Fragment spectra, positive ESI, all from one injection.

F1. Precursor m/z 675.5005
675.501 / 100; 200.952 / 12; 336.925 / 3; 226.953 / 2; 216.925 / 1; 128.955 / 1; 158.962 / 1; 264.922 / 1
Likely inorganic or metal-containing ion. Eluted at 540 s.

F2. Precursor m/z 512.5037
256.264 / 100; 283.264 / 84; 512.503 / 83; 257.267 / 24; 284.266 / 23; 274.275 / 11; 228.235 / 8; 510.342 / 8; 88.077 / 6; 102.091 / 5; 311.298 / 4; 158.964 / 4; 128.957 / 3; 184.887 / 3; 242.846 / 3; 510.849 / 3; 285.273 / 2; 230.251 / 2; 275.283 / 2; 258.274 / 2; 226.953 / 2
The ion is C32H66NO3+. This scan alone may not settle the call. Eluted at 543 s.
Fragment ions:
  512.503 = precursor
  283.264 = C18H35O2+
  274.275 = C16H36NO2+
  256.264 = C16H34NO+
  102.091 = C5H12NO+
  88.077 = C4H10NO+

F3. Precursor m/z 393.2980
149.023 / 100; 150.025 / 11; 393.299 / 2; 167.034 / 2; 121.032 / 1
Likely formula C22H42O4 ([M+Na]+, ion C22H42NaO4+). Eluted at 545 s.

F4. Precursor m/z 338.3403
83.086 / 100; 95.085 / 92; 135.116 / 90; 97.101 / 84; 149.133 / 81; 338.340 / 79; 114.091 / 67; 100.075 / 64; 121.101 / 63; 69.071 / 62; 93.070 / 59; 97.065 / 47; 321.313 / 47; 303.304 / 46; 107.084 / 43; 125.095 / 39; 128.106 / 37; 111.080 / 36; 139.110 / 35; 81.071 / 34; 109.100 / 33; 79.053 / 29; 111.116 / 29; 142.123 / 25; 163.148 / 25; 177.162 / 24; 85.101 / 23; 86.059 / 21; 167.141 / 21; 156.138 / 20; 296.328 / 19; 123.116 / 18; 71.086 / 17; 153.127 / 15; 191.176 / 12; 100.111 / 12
Likely formula C22H43NO ([M+H]+, ion C22H44NO+). Eluted at 550 s.
Fragment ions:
  338.340 = precursor
  303.304 = C22H39+ (loss of H2O + NH3)
  163.148 = C12H19+
  156.138 = C9H18NO+
  153.127 = C10H17O+
  149.133 = C11H17+
  142.123 = C8H16NO+
  135.116 = C10H15+
  128.106 = C7H14NO+
  125.095 = C8H13O+
  123.116 = C9H15+
  121.101 = C9H13+
  114.091 = C6H12NO+
  111.116 = C8H15+
  111.080 = C7H11O+
  109.100 = C8H13+
  100.075 = C5H10NO+
  97.101 = C7H13+
  97.065 = C6H9O+
  95.085 = C7H11+
  93.070 = C7H9+
  86.059 = C4H8NO+
  85.101 = C6H13+
  83.086 = C6H11+
  81.071 = C6H9+
  79.053 = C6H7+
  71.086 = C5H11+
  69.071 = C5H9+

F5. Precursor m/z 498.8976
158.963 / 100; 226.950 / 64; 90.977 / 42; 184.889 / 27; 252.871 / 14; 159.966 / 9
Likely inorganic or metal-containing ion. Eluted at 550 s.

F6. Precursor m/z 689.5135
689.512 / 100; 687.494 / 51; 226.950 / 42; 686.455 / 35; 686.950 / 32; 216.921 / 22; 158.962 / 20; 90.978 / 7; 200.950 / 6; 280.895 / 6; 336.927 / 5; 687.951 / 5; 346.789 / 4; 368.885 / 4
Likely inorganic or metal-containing ion. Eluted at 552 s.

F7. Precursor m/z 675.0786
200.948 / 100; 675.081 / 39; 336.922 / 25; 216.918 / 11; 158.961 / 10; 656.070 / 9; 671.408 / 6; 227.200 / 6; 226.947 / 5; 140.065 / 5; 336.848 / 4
Likely inorganic or metal-containing ion. Eluted at 557 s.

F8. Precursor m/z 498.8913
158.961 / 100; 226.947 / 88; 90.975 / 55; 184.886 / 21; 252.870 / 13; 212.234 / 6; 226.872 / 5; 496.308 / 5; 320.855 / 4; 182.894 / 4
Likely inorganic or metal-containing ion. Eluted at 581 s.

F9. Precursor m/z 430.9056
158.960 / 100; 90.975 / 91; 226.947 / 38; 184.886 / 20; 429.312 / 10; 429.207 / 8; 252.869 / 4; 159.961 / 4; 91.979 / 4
Likely inorganic or metal-containing ion. Eluted at 582 s.

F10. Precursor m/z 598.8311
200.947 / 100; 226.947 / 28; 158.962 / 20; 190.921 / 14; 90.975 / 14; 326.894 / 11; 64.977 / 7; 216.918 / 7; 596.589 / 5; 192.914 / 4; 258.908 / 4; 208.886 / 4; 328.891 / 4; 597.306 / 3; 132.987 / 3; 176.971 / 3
Likely inorganic or metal-containing ion. Eluted at 591 s.

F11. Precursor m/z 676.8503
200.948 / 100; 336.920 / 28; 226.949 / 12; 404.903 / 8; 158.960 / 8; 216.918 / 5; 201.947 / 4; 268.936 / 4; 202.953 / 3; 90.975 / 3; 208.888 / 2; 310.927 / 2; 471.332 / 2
Likely inorganic or metal-containing ion. Eluted at 594 s.

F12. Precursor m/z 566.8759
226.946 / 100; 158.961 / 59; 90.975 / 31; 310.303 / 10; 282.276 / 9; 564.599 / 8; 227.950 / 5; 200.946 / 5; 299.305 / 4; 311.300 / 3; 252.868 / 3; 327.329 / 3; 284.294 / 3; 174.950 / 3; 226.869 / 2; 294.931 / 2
Likely inorganic or metal-containing ion. Eluted at 602 s.

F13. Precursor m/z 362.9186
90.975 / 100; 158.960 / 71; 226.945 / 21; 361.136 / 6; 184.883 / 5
Likely inorganic or metal-containing ion. Eluted at 608 s.

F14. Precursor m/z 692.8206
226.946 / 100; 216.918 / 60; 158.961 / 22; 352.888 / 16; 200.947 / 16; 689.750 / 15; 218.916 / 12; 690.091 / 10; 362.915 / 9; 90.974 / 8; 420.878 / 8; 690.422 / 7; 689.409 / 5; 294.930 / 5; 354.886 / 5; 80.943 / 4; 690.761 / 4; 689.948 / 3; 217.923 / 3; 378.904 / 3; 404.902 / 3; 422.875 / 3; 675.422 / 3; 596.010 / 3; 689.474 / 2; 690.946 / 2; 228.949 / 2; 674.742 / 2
Likely inorganic or metal-containing ion. Eluted at 610 s.

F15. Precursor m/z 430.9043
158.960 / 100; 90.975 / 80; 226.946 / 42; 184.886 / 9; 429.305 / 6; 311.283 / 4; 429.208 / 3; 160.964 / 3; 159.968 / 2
Likely inorganic or metal-containing ion. Eluted at 612 s.

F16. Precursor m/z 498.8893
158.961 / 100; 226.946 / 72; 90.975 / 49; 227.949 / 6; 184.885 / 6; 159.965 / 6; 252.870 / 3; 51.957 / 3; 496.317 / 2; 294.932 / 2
Likely inorganic or metal-containing ion. Eluted at 614 s.

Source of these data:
Source given for the study: Marine Sediment
Mass spectrometer: impact
Extract: 50% methanol
Material: marine reef sediment
Method: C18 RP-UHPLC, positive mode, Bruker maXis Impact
Title: SEED Sediment Samples Dec 2018
MassIVE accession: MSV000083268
